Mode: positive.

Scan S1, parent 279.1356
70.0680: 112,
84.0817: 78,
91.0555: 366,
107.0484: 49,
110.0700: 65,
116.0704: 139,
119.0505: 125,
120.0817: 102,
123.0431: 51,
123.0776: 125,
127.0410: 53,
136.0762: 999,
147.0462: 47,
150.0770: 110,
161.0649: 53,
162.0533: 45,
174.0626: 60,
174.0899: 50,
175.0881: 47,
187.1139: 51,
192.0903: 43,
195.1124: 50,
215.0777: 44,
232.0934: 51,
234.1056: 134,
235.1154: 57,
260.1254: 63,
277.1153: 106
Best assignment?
Small ions: 136.0762 C8H10NO+, 116.0704 C5H10NO2+. Commonly read as 136.0762 (tyrosine immonium), though other structures fit. No confident formula. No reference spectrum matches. Observed at 39 s.

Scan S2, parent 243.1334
70.0664: 64,
84.0479: 90,
84.0818: 132,
85.0448: 62,
86.0963: 56 [C5H12N+],
103.0543: 90 [C8H7+],
109.0421: 57,
109.0749: 77 [C6H9N2+],
110.0247: 255,
110.0680: 99,
112.0883: 61,
113.1067: 74 [C6H13N2+],
120.0810: 250 [C8H10N+],
123.0454: 156,
124.0374: 86,
127.0507: 999 [C5H7N2O2+],
134.0633: 60,
136.0400: 59,
141.1013: 131 [C7H13N2O+],
142.0960: 61,
155.1186: 60 [C8H15N2O+ (C3H4O3 lost)],
164.0787: 62,
166.0845: 87,
167.0691: 57,
169.0741: 61,
177.1017: 64 [C10H13N2O+ (CH6O3 lost)],
180.1114: 56,
197.1211: 70
What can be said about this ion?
Tentative composition C11H19N2O4+. Confidence 0.56. Observed at 36 s.

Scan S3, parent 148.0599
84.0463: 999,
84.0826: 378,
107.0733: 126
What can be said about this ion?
Composition C5H10NO4+; not identified further. Much of the strong signal is not assigned to this ion. Observed at 16 s.

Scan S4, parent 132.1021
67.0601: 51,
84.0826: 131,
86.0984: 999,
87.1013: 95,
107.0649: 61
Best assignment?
Composition C6H14NO2+; not identified further. This scan alone may not settle the call. Observed at 22 s.

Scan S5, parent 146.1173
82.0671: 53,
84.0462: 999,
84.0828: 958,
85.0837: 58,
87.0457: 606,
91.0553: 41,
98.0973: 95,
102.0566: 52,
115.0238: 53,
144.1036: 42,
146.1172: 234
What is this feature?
Composition C7H16NO2+; not identified further. This scan alone may not settle the call. Much of the strong signal is not assigned to this ion. Observed at 14 s.

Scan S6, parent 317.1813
70.0679: 58,
84.0826: 50,
86.0984: 319,
102.0556: 78 [C4H8NO2+],
105.0337: 299 [C7H5O+],
110.0684: 54,
111.0443: 65 [C6H7O2+],
113.0740: 56,
125.0620: 50,
128.1076: 67 [C7H14NO+],
132.1009: 50 [C6H14NO2+],
141.1006: 69,
149.0593: 999 [C9H9O2+],
150.0630: 108,
152.0685: 74,
155.1182: 145 [C8H15N2O+],
156.0995: 65,
162.0913: 54 [C10H12NO+],
169.0770: 51,
173.1306: 83,
174.1105: 54,
183.1133: 58 [C9H15N2O2+],
200.1404: 92,
201.1216: 92,
202.0483: 69,
213.1229: 54 [C10H17N2O3+],
315.0956: 56,
315.1530: 66
Annotation?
Tentative composition C13H25N4O5+. The call may need more than this one scan. Confidence 0.60. Observed at 42 s.

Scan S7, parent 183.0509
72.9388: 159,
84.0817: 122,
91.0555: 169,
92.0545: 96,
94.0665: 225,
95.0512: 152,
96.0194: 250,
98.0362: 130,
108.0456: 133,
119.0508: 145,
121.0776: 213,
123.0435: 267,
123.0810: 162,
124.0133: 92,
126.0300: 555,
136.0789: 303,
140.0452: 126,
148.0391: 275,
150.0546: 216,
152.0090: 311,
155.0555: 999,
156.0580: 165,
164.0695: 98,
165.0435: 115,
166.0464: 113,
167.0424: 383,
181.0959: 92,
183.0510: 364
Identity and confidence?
Composition C6H7N4O3+; not identified further. Observed at 27 s.

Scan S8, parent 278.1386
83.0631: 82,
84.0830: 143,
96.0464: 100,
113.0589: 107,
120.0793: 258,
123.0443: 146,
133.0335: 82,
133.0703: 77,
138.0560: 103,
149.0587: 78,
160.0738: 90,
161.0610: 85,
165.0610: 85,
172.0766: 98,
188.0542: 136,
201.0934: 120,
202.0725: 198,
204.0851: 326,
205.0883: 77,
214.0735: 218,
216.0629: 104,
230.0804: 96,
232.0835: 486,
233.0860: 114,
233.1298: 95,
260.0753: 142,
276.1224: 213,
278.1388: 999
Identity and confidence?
Small ions: 123.0443 C7H7O2+. No confident formula. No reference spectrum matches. Observed at 31 s.

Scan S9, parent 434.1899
72.0857: 68,
86.0966: 84 [C5H12N+],
116.0695: 88,
120.0805: 214 [C8H10N+],
127.0857: 213 [C6H11N2O+],
151.0845: 71,
153.0405: 107,
166.0862: 201 [C9H12NO2+],
169.0966: 463 [C8H13N2O2+],
183.1095: 77 [C4H15N4O4+],
201.0679: 321 [C6H11N5OS+•],
215.0909: 71 [C11H19S2+],
235.0562: 73,
240.1772: 69 [C14H26NS+],
257.1969: 106 [C12H25N4O2+],
264.1302: 70 [C9H22N5S2+],
269.1127: 112 [C13H21N2S2+],
289.1685: 123 [C12H25N4O2S+],
306.1277: 103 [C15H20N3O2S+],
307.1342: 90 [C15H21N3O2S+•],
323.1593: 155,
347.1618: 85 [C13H25N5O4S+•],
374.1688: 123,
392.1773: 314 [C15H30N5O3S2+ (C2H2O lost)],
416.1798: 142 [C17H30N5O3S2+ (H2O lost)],
417.1819: 115,
432.1692: 85,
434.1886: 999 [C17H32N5O4S2+ (precursor)]
Identity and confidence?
Likely formula C17H31N5O4S2 ([M+H]+, ion C17H32N5O4S2+). This scan alone may not settle the call. Confidence 0.71. Observed at 29 s.

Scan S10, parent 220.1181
84.0824: 50,
119.0355: 91 [C5H3N4+],
136.0614: 119 [C5H6N5+ (C5H8O lost)],
148.0616: 999 [C6H6N5+ (C4H8O lost)],
149.0634: 68,
158.0807: 44,
160.0614: 324 [C7H6N5+ (C3H8O lost)],
162.0775: 53 [C7H8N5+ (C3H6O lost)],
176.0912: 60,
202.1087: 119 [C10H12N5+ (H2O lost)],
220.1182: 365 [C10H14N5O+ (precursor)]
What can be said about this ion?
Tentatively Zeatin, CC(=CCNc1nc[nH]c2ncnc1-2)CO (C10H13N5O, [M+H]+). Class: Imidazopyrimidines. Confidence 0.50. Observed at 16 s.
Possible structures for C10H13N5O [M+H]+ (probability): Zeatin, CC(=CCNc1nc[nH]c2ncnc1-2)CO, p=0.50; CC1(C)OC1CNc1ncnc2nc[nH]c12 (in silico), p=0.07; 3-ethyl-1-(7H-purin-6-yl)azetidin-3-ol, CCC1(O)CN(c2ncnc3nc[nH]c23)C1, p=0.04; not listed, p=0.39

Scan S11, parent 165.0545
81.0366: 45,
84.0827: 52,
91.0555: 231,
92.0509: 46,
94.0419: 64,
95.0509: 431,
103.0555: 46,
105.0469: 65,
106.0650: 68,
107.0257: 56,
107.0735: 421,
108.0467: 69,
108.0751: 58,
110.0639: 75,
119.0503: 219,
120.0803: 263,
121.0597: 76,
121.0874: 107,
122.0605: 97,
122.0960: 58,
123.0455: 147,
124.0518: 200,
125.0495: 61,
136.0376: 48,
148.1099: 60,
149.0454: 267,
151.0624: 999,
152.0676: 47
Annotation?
Precursor loses CH2O2 to 119.0503, C2H2O3 to 91.0555. No confident formula. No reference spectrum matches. Observed at 21 s.

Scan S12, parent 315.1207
105.0342: 426 [C7H5O+ benzoyl],
132.9638: 42,
149.0594: 999 [C9H9O2+],
150.0661: 109,
172.9890: 47
What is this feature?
Likely Diethylene glycol dibenzoate, O=C(OCCOCCOC(=O)c1ccccc1)c1ccccc1 (C18H18O5, [M+H]+). Confidence 0.84. Observed at 5 s.
Possible structures for C18H18O5 [M+H]+ (probability): Diethylene glycol dibenzoate, O=C(OCCOCCOC(=O)c1ccccc1)c1ccccc1, p=0.84; not listed, p=0.16

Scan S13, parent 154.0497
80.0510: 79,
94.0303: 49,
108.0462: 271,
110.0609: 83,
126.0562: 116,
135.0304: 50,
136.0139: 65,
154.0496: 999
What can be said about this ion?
Composition C7H8NO3+; not identified further. This scan alone may not settle the call. Observed at 39 s.

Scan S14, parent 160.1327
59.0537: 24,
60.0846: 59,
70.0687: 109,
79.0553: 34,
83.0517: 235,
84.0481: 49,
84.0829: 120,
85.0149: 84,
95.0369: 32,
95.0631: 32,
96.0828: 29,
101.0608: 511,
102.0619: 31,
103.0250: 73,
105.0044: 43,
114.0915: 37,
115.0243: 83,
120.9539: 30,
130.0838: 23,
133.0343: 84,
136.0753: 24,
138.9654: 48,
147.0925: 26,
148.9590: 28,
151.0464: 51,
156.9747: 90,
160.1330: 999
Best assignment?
Composition C8H18NO2+; not identified further. This scan alone may not settle the call. Observed at 15 s.

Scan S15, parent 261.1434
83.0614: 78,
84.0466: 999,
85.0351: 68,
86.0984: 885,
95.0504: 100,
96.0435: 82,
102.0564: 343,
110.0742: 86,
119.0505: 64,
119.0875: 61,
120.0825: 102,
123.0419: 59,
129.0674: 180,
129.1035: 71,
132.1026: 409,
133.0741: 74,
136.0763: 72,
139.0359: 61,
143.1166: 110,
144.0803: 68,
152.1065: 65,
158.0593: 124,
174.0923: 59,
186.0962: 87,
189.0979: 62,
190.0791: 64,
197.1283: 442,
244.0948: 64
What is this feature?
Composition C11H21N2O5+; not identified further. This scan alone may not settle the call. Much of the strong signal is not assigned to this ion. Observed at 40 s.

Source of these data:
Species: Homo sapiens
Mass spectrometer: maXis
Preparation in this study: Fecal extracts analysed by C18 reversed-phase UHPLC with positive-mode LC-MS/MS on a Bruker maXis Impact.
Run details: method: C18 RP-UHPLC, positive mode, Bruker maXis Impact; time: baseline; material: feces; treatment: baseline before ketone supplementation
Dataset: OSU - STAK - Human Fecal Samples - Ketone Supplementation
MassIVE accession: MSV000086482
